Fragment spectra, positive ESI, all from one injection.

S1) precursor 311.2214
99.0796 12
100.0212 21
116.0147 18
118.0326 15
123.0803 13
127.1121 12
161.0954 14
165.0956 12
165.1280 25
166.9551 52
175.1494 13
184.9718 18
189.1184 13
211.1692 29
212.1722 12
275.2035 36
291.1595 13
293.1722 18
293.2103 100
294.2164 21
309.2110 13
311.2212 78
Ion C18H31O4+, likely [M+H]+ of C18H30O4; structure open. RT 4.6 min.

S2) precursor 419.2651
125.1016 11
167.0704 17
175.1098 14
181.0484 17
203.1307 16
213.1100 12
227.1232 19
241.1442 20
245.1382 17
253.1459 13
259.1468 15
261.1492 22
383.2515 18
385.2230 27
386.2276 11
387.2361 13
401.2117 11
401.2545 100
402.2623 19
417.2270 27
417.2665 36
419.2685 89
Ion formula probably C22H35N4O4+. Estimated probability 0.60. RT 4.7 min.
Annotated peaks: 167.0704: C9H11O3+ | 175.1098: C10H13N3+• | 203.1307: C13H17NO+• | 213.1100: C9H15N3O3+• | 245.1382: C13H17N4O+ | 253.1459: C17H19NO+• | 259.1468: C20H19+ | 261.1492: C16H21O3+ | 385.2230: C21H29N4O3+ (loss of CH6O) | 387.2361: C21H31N4O3+ (loss of CH4O) | 401.2545: C22H33N4O3+ (loss of H2O) | 402.2623: C22H34N4O3+• | 419.2685: precursor

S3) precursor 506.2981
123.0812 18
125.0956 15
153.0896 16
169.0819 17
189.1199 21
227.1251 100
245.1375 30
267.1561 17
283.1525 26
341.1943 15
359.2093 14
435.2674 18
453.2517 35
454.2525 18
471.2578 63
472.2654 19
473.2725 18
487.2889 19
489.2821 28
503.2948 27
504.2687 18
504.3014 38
Low-mass fragments fit 123.0812 C8H11O+. RT 4.7 min.

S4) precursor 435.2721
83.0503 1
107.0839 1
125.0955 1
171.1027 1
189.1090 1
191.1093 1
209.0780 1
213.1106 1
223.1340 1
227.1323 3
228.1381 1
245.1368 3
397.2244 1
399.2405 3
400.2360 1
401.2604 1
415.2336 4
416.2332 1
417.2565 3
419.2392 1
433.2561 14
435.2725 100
Low-mass fragments fit 83.0503 C5H7O+. RT 4.7 min.

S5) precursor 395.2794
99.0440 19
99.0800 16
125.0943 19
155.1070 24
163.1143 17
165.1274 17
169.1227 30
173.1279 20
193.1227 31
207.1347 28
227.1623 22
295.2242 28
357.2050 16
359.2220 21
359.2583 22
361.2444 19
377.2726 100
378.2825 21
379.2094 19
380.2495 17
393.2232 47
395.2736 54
Neutral losses: 2 H2O to 359.2583. RT 4.7 min.

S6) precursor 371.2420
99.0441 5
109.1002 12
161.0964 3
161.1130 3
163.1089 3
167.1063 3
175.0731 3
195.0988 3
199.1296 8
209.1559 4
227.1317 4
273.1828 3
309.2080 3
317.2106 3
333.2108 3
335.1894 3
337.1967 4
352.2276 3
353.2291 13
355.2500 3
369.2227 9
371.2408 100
Ion formula probably C20H35O6+. RT 4.7 min.

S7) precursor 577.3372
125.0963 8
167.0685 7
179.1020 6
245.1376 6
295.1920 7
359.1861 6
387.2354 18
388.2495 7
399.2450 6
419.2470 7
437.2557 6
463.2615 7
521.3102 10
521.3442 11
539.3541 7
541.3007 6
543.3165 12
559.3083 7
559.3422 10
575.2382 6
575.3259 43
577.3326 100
Ion formula probably C32H49O9+. RT 4.8 min.

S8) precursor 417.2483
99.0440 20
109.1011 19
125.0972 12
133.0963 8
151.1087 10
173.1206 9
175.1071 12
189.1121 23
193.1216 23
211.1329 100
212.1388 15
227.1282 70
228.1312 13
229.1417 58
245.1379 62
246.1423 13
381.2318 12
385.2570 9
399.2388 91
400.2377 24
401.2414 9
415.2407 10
Ion formula probably C21H37O8+. Another ion of the same compound would help confirm this. Estimated probability 0.72. RT 4.8 min.
Annotated peaks: 99.0440: C5H7O2+ | 109.1011: C8H13+ | 125.0972: C8H13O+ | 189.1121: C9H17O4+ | 193.1216: C12H17O2+ | 211.1329: C12H19O3+ | 227.1282: C12H19O4+ | 229.1417: C12H21O4+ | 245.1379: C12H21O5+ | 399.2388: C21H35O7+ (loss of H2O)

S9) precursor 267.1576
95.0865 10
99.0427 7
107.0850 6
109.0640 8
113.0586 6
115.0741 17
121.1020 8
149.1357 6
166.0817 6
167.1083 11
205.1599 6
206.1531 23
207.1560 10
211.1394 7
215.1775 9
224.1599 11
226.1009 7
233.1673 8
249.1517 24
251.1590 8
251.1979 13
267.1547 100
Low-mass fragments fit 107.0850 C8H11+, 95.0865 C7H11+. RT 4.8 min.

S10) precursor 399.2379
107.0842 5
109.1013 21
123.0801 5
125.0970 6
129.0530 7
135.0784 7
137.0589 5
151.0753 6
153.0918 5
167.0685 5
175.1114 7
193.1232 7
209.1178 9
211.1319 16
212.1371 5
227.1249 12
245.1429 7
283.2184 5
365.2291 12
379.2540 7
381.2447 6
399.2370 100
Ion formula probably C21H35O7+. A better scan would help confirm this. RT 4.8 min.

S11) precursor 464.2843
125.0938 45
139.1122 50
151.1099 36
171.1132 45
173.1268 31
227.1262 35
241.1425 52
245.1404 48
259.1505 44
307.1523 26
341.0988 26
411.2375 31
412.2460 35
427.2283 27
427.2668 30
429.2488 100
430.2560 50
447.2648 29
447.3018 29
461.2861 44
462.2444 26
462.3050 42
Neutral losses: H2O + NH3 to 429.2488. RT 4.8 min.

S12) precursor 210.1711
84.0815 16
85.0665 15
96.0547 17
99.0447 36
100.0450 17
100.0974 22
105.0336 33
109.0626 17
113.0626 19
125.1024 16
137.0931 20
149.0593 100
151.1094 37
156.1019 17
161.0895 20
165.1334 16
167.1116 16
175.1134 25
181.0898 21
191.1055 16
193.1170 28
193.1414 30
Unknown. RT 4.8 min.

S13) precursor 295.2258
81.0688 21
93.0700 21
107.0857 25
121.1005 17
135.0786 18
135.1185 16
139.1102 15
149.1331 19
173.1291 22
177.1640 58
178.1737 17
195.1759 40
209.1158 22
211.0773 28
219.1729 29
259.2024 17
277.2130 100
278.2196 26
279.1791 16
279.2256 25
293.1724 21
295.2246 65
Ion formula C18H31O3+; adduct and structure open. RT 4.9 min.

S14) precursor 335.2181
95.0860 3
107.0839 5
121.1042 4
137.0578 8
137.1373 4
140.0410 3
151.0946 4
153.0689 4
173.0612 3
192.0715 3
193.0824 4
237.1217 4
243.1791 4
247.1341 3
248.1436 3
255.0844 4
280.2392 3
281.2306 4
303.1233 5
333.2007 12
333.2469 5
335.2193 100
Ion formula probably C18H32NaO4+. Another ion of the same compound would help confirm this. RT 4.9 min.

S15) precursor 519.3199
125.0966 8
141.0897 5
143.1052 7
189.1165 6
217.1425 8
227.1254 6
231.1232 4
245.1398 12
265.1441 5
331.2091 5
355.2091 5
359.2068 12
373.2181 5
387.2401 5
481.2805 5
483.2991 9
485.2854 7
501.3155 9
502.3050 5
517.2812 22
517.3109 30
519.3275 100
Neutral losses: 2 H2O to 483.2991. Low-mass fragments fit 125.0966 C8H13O+. RT 4.9 min.

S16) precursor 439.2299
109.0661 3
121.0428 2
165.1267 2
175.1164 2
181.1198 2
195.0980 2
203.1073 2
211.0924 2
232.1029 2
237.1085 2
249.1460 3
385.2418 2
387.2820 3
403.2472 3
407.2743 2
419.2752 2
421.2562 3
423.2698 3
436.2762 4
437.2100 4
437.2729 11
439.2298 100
Ion formula C21H36NaO8+; adduct and structure open. Another ion of the same compound would help confirm this. RT 4.9 min.

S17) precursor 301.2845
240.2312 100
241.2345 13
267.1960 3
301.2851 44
Tentatively lauramidopropyl dimethylamine oxide, CCCCCCCCCCCC(=O)NCCC[N+](C)(C)[O-] or a related isomer (C17H36N2O2, [M+H]+). A better scan would help confirm this. Estimated probability 0.55. RT 4.9 min.
Annotated peaks: 240.2312: C15H30NO+ (loss of C2H7NO) | 301.2851: precursor
Ranked candidates for C17H36N2O2 [M+H]+: 55% lauramidopropyl dimethylamine oxide, CCCCCCCCCCCC(=O)NCCC[N+](C)(C)[O-] | 45% none of these

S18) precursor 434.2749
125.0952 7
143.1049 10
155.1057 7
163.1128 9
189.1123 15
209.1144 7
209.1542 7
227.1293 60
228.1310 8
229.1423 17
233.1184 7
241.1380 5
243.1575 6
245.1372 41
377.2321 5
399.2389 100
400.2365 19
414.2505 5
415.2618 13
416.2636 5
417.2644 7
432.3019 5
Ion formula probably C21H40NO8+. RT 4.9 min.
Annotated peaks: 125.0952: C8H13O+ | 155.1057: C9H15O2+ | 163.1128: C11H15O+ | 189.1123: C9H17O4+ | 209.1542: C13H21O2+ | 227.1293: C12H19O4+ | 229.1423: C12H21O4+ | 233.1184: C14H17O3+ | 243.1575: C13H23O4+ | 245.1372: C12H21O5+ | 399.2389: C21H35O7+ (loss of H2O + NH3)

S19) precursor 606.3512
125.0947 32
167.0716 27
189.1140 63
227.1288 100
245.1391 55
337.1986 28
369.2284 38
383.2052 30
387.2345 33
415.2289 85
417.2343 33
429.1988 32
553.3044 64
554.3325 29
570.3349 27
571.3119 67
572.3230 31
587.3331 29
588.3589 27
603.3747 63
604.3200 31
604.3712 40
Neutral losses: H2O + NH3 to 571.3119. RT 4.9 min.

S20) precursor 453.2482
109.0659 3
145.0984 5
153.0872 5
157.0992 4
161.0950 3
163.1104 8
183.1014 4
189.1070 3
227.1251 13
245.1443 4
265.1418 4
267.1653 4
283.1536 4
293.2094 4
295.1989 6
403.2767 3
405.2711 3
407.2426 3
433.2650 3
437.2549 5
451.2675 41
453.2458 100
Low-mass fragments fit 109.0659 C7H9O+. RT 5.0 min.

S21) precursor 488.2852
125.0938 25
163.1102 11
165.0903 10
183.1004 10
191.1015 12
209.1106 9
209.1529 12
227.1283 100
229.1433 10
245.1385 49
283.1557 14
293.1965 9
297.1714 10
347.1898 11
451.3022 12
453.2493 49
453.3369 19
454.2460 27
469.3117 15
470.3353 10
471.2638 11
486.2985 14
Neutral losses: H2O + NH3 to 453.2493. RT 5.0 min.

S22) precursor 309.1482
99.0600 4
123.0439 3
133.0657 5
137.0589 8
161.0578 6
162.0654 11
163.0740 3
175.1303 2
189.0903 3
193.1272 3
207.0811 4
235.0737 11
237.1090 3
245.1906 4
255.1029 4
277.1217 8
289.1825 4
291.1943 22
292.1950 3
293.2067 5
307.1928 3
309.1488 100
Ion formula probably C20H21O3+. RT 5.0 min.

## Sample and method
Species named by the depositors: Homo sapiens
Mass spectrometer: maXis
Study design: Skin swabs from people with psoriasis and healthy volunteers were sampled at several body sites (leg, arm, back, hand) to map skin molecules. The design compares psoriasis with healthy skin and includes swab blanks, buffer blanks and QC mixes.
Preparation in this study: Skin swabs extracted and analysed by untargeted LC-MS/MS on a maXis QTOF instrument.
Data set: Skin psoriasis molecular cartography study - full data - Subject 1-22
